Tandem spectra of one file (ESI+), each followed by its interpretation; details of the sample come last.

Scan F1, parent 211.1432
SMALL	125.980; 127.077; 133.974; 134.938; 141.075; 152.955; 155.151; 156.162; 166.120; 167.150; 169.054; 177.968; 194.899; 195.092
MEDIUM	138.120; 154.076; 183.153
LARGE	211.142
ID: Ion formula probably C11H19N2O2+. This scan alone may not settle the call. Observed at 119 s.

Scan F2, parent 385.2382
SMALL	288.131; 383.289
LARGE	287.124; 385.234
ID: Tentatively Diheptyl phthalate, CCCCCCCOC(=O)c1ccccc1C(=O)OCCCCCCC or a related isomer (C22H34O4, [M+Na]+). Observed at 268 s.
Ranked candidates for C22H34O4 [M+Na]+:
Diheptyl phthalate, CCCCCCCOC(=O)c1ccccc1C(=O)OCCCCCCC, p=0.48
not listed, p=0.52
Annotated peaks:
m/z 287.124 C15H20NaO4+
m/z 385.234 precursor

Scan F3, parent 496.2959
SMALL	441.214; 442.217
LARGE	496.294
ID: Ion formula probably C28H44NNaO3P+. This ion alone may not settle the call. Observed at 261 s.

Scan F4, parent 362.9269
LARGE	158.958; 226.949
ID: Reads as inorganic or metal-containing ion. This scan alone may not settle the call. Observed at 511 s.

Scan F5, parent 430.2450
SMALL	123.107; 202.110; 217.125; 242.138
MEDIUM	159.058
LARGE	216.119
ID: Ion formula C21H36NO8+; adduct and structure open. This scan alone may not settle the call. Much of the strong signal is not assigned to this ion. Observed at 128 s.

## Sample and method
Species named by the depositors: Multiple
Instrument: micrOTOF-Q II
Preparation in this study: Ethyl acetate extracts of isolate cultures; LC-MS on micrOTOF-Q II.
Extract: ethyl acetate
Strain: isolate 209
Keywords: Soil, Roots, Root Exudate, Phosphate
